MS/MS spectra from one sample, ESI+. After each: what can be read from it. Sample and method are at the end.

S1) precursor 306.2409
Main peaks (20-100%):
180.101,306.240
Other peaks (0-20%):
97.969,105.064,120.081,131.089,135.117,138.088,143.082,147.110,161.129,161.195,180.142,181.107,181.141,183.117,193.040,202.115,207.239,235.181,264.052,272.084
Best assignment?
Ion formula probably C19H32NO2+. RT = 370 s

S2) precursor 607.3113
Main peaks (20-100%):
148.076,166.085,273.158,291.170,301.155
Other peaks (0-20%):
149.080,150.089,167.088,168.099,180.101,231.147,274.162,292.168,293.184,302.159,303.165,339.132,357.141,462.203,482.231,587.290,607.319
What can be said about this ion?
Ion formula probably C33H43N4O7+. RT = 387 s.
Fragment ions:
  482.231 = C31H32NO4+
  339.132 = C19H19N2O4+
  303.165 = C12H23N4O5+
  293.184 = C16H25N2O3+
  292.168 = C20H22NO+
  291.170 = C16H23N2O3+
  273.158 = C16H21N2O2+
  231.147 = C14H19N2O+
  180.101 = C10H14NO2+
  166.085 = C9H12NO2+
  148.076 = C9H10NO+

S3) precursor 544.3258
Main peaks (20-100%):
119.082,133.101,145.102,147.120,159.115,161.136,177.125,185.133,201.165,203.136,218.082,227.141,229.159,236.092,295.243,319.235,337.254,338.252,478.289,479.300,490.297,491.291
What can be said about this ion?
Ion C31H46NO7+, likely [M+H]+ of C31H45NO7; structure open. A better scan would help confirm this. RT = 387 s.
Candidates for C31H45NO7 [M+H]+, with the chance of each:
  CC(CCC(=O)Nc1ccc(O)c(C(=O)O)c1)C1CCC2C3C(O)CC4CC(O)CCC4(C)C3CC(O)C12C (in silico) (0.17)
  not listed (0.83)
Fragment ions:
  490.297 = C31H40NO4+ loss of 3 H2O
  338.252 = C16H36NO6+
  236.092 = C12H14NO4+
  229.159 = C16H21O+
  227.141 = C16H19O+
  177.125 = C12H17O+
  159.115 = C12H15+
  145.102 = C11H13+
  133.101 = C10H13+

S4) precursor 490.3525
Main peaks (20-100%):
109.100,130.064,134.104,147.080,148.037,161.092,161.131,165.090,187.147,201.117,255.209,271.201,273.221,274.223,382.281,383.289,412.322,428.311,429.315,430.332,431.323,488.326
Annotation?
Ion formula probably C29H48NO5+. RT = 387 s.
Fragment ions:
  430.332 = C27H44NO3+ loss of C2H4O2
  428.311 = C27H42NO3+ loss of C2H6O2
  412.322 = C27H42NO2+ loss of C2H6O3
  273.221 = C19H29O+
  255.209 = C19H27+
  187.147 = C14H19+
  165.090 = C10H13O2+
  161.131 = C12H17+
  148.037 = C8H6NO2+
  147.080 = C10H11O+
  130.064 = C9H8N+
  109.100 = C8H13+

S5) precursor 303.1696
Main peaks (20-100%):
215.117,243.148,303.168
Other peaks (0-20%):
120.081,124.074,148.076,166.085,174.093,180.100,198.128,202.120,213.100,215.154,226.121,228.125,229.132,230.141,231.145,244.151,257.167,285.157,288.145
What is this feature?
[M+H]+ of C17H22N2O3; a weak lead is CCC1=C(C)C(=O)NC1=Cc1[nH]c(C)c(CCC(=O)O)c1C or something close to it. RT = 388 s.
Candidates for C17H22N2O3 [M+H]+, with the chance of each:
  CCC1=C(C)C(=O)NC1=Cc1[nH]c(C)c(CCC(=O)O)c1C (0.10)
  CCC1=C(CC)C(=Cc2[nH]cc(CCC(=O)O)c2C)NC1=O (0.04)
  CCC1=C(C)C(=O)NC1=Cc1cc(C)c(CCCC(=O)O)[nH]1 (0.03)
  not listed (0.83)
Fragment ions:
  303.168 = C17H23N2O3+ precursor
  285.157 = C17H21N2O2+ loss of H2O
  243.148 = C15H19N2O+ loss of C2H4O2
  229.132 = C14H17N2O+ loss of C3H6O2
  226.121 = C15H16NO+ loss of C2H7NO2
  215.154 = C14H19N2+ loss of C3H4O3
  215.117 = C13H15N2O+ loss of C4H8O2
  213.100 = C13H13N2O+ loss of C4H10O2
  202.120 = C13H16NO+
  198.128 = C14H16N+
  180.100 = C10H14NO2+
  166.085 = C9H12NO2+
  148.076 = C9H10NO+
  124.074 = C7H10NO+
  120.081 = C8H10N+

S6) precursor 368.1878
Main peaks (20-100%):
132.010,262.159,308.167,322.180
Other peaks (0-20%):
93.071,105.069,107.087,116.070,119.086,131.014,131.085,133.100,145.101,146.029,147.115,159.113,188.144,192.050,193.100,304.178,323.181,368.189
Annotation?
Ion C19H30NO4S+, likely [M+H]+ of C19H29NO4S; structure open. RT = 395 s.
Fragment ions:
  368.189 = C19H30NO4S+ precursor
  322.180 = C18H28NO2S+ loss of CH2O2
  308.167 = C17H26NO2S+ loss of C2H4O2
  193.100 = C15H13+
  147.115 = C11H15+
  145.101 = C11H13+
  133.100 = C10H13+
  132.010 = C4H6NO2S+
  131.085 = C10H11+
  131.014 = C5H7O2S+
  119.086 = C9H11+
  116.070 = C5H10NO2+
  105.069 = C8H9+
  93.071 = C7H9+

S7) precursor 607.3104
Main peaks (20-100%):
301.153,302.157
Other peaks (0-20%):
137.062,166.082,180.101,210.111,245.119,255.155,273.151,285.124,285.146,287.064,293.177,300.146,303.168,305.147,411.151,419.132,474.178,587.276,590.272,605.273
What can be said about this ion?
Ion formula probably C33H43N4O7+. RT = 396 s.
Fragment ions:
  303.168 = C17H23N2O3+
  301.153 = C17H21N2O3+
  180.101 = C10H14NO2+

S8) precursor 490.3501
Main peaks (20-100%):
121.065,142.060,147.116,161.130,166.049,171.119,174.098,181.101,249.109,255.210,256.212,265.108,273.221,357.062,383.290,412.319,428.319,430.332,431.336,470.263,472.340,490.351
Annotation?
Ion formula probably C29H48NO5+. RT = 400 s.
Fragment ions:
  490.351 = C29H48NO5+ precursor
  472.340 = C29H46NO4+ loss of H2O
  430.332 = C27H44NO3+ loss of C2H4O2
  412.319 = C27H42NO2+ loss of C2H6O3
  383.290 = C26H39O2+
  273.221 = C19H29O+
  255.210 = C19H27+
  249.109 = C14H17O4+
  181.101 = C14H13+
  166.049 = C8H8NO3+
  161.130 = C12H17+
  147.116 = C11H15+
  121.065 = C8H9O+

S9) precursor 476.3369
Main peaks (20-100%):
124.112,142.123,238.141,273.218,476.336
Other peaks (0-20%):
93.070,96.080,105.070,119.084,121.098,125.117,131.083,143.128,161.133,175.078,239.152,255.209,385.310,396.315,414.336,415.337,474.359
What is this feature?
Ion formula probably C28H46NO5+. A better scan would help confirm this. RT = 401 s.
Fragment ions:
  414.336 = C27H44NO2+ loss of CH2O3
  385.310 = C26H41O2+ loss of C2H5NO3
  273.218 = C19H29O+
  255.209 = C19H27+
  238.141 = C13H20NO3+
  161.133 = C12H17+
  142.123 = C8H16NO+
  124.112 = C8H14N+
  119.084 = C9H11+
  105.070 = C8H9+
  96.080 = C6H10N+
  93.070 = C7H9+

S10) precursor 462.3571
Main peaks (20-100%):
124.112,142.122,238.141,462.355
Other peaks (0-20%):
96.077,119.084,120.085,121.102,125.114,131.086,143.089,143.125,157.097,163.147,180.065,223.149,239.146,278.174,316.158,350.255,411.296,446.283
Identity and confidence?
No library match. Ranked ion formulas (unconfirmed): C25H52NO4S+ (score 0.20, explains 63%). Fragments with one fitting formula: 163.147 C12H19+, 131.086 C10H11+, 124.112 C8H14N+, 121.102 C9H13+. RT = 406 s

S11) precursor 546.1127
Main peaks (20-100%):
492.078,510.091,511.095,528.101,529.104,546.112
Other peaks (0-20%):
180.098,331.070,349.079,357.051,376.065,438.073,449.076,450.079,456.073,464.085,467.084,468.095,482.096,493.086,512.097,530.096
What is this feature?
Ion C27H20N3O10+, likely [M+H]+ of C27H19N3O10; structure open. RT = 417 s.
Fragment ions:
  546.112 = C27H20N3O10+ precursor
  528.101 = C27H18N3O9+ loss of H2O
  510.091 = C27H16N3O8+ loss of 2 H2O
  493.086 = C24H17N2O10+ loss of C3H3N
  492.078 = C27H14N3O7+ loss of 3 H2O
  482.096 = C26H16N3O7+ loss of CH2O2 + H2O
  464.085 = C26H14N3O6+ loss of CH6O4
  450.079 = C23H16NO9+ loss of C4H4N2O
  349.079 = C19H13N2O5+
  331.070 = C19H11N2O4+

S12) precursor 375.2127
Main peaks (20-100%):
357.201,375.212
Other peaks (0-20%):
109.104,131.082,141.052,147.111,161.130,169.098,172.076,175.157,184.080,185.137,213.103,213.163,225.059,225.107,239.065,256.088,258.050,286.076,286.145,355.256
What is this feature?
Ion formula probably C20H32NaO5+. RT = 421 s

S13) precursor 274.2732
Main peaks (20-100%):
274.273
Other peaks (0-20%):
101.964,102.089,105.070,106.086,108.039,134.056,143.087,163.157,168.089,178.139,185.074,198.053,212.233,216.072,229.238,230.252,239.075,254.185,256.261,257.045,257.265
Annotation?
Ion formula probably C16H36NO2+. RT = 422 s

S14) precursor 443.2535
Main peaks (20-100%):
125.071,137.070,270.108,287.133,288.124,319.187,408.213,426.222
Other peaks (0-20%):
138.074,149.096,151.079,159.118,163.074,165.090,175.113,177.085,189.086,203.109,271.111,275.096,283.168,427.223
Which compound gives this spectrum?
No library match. No formula scored well. Fragments with one fitting formula: 149.096 C10H13O+. RT = 427 s

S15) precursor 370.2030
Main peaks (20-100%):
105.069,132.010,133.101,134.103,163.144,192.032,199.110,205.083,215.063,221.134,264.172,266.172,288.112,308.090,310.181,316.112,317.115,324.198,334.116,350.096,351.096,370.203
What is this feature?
Ion formula probably C19H32NO4S+. A better scan would help confirm this. RT = 431 s.
Fragment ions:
  370.203 = C19H32NO4S+ precursor
  324.198 = C18H30NO2S+ loss of CH2O2
  310.181 = C17H28NO2S+ loss of C2H4O2
  266.172 = C15H24NO3+
  264.172 = C19H22N+
  221.134 = C14H21S+
  205.083 = C12H13O3+
  199.110 = C14H15O+
  192.032 = C6H10NO4S+
  133.101 = C10H13+
  132.010 = C4H6NO2S+
  105.069 = C8H9+

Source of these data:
Sample origin: Homo sapiens
Acquired on: maXis
Study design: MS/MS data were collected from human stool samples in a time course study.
This injection: method: maXis instrument, MS/MS; material: stool
Project: Human Stool Study from Human Stool
Keywords: Human, Time Course, Stool
